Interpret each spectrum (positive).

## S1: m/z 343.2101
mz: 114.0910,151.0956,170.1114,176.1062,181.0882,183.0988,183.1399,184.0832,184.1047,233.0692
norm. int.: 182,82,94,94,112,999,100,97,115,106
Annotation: Best ion formula, uncertain: C16H32NaO6+. A better scan would help confirm this. Eluted at 87 s.
Annotated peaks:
- 151.0956: C6H15O4+ loss of C10H17NaO2
- 181.0882: C10H13O3+ loss of C6H19NaO3
- 183.0988: C8H16NaO3+ loss of C8H16O3
- 183.1399: C11H19O2+ loss of C5H13NaO4

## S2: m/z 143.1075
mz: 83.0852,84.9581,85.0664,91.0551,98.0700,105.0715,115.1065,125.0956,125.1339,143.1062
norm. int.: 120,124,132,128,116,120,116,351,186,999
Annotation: Ion C8H15O2+, likely [M+H]+ of C8H14O2; structure open. Eluted at 95 s.

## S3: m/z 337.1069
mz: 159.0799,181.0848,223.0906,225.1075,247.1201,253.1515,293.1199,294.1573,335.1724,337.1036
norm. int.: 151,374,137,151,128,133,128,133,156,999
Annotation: Best ion formula, uncertain: C18H18NaO5+. Another ion of the same compound would help confirm this. Eluted at 101 s.

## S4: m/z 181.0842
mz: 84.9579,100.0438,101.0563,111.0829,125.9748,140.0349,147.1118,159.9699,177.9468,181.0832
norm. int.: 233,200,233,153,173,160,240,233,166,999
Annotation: Best ion formula, uncertain: C8H14NaO3+. Another ion of the same compound would help confirm this. Some main peaks are unassigned, so the spectrum may be mixed. Eluted at 101 s.

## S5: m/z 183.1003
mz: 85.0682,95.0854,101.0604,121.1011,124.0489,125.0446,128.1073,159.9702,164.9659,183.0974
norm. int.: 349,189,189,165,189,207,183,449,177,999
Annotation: Unassigned. Eluted at 104 s.

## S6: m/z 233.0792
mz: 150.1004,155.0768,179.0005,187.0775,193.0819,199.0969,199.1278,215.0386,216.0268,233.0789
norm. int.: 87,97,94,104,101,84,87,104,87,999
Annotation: Best ion formula, uncertain: C11H14NaO4+. Another ion of the same compound would help confirm this. Eluted at 105 s.

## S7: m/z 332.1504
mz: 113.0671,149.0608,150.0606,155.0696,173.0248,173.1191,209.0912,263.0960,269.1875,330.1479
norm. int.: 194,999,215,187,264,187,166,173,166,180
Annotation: Best ion formula, uncertain: C18H22NO5+. A better scan would help confirm this. Eluted at 108 s.

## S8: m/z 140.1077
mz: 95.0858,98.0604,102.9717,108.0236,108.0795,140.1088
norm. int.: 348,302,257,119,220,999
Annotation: Ion C8H14NO+, likely [M+H]+ of C8H13NO; structure open. Eluted at 111 s.
Chance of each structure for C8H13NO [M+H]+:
- 0.28 (NE)-N-[(4-methylcyclohexen-1-yl)methylidene]hydroxylamine, CC1CC=C(C=NO)CC1
- 0.05 N-(3-bicyclo[4.1.0]heptanylmethylidene)hydroxylamine, ON=CC1CCC2CC2C1
- 0.05 CC1(C=NO)CC=CCC1
- 0.03 4-methyl-5-prop-2-enylpyrrolidin-2-one, C=CCC1NC(=O)CC1C
- 0.59 something else
Annotated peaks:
- 95.0858: C7H11+ loss of CH3NO
- 98.0604: C5H8NO+ loss of C3H6
- 108.0795: C7H10N+ loss of CH4O
- 140.1088: C8H14NO+ precursor

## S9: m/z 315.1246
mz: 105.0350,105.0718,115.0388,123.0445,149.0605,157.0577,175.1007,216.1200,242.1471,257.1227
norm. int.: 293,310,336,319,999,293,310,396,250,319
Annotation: Best ion formula, uncertain: C18H19O5+. A better scan would help confirm this. Some main peaks are unassigned, so the spectrum may be mixed. Eluted at 114 s.

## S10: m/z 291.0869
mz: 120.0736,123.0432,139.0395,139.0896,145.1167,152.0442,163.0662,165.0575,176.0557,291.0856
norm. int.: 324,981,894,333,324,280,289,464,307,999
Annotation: The ion is C15H15O6+. Some main peaks are unassigned, so the spectrum may be mixed. Eluted at 115 s.

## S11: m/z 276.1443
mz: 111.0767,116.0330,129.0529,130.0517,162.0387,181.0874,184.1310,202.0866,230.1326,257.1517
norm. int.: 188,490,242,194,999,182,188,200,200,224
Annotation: Low-mass fragments fit 116.0330 C4H6NO3+. Eluted at 118 s.

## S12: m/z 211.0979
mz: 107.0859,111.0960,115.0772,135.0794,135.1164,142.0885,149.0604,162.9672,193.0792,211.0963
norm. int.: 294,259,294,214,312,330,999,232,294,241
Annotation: Best ion formula, uncertain: C11H15O4+. Eluted at 119 s.
Chance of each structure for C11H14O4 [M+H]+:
- 0.46 2-(2-Hydroxyethoxy)ethyl benzoate, O=C(OCCOCCO)c1ccccc1
- 0.54 something else
Annotated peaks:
- 107.0859: C8H11+ loss of C3H4O4
- 115.0772: C6H11O2+ loss of C5H4O2
- 135.0794: C9H11O+ loss of C2H4O3
- 149.0604: C9H9O2+ loss of C2H6O2
- 211.0963: C11H15O4+ precursor

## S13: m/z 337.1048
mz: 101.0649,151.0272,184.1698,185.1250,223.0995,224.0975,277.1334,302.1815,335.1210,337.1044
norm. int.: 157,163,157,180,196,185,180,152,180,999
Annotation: Best ion formula, uncertain: C18H18NaO5+. Another ion of the same compound would help confirm this. Some main peaks are unassigned, so the spectrum may be mixed. Eluted at 121 s.

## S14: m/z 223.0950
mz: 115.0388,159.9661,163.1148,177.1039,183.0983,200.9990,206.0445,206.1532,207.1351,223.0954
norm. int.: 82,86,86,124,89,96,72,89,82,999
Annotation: Best ion formula, uncertain: C10H16NaO4+. Another ion of the same compound would help confirm this. Eluted at 122 s.

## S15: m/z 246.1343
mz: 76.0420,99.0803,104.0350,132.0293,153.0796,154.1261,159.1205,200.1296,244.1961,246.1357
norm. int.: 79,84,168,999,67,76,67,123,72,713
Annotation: Best ion formula, uncertain: C11H20NO5+. A better scan would help confirm this. Eluted at 125 s.
Annotated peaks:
- 99.0803: C6H11O+ loss of C5H9NO4
- 104.0350: C3H6NO3+ loss of C8H14O2
- 132.0293: C4H6NO4+ loss of C7H14O
- 200.1296: C10H18NO3+ loss of CH2O2
- 246.1357: C11H20NO5+ precursor

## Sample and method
Sample origin: Homo sapiens
MS platform: maXis
Method: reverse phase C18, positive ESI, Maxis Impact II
Material: skin swab, upper back
Time: Week 11
Clinical group: healthy
Title: Lululemon clothes study
Repository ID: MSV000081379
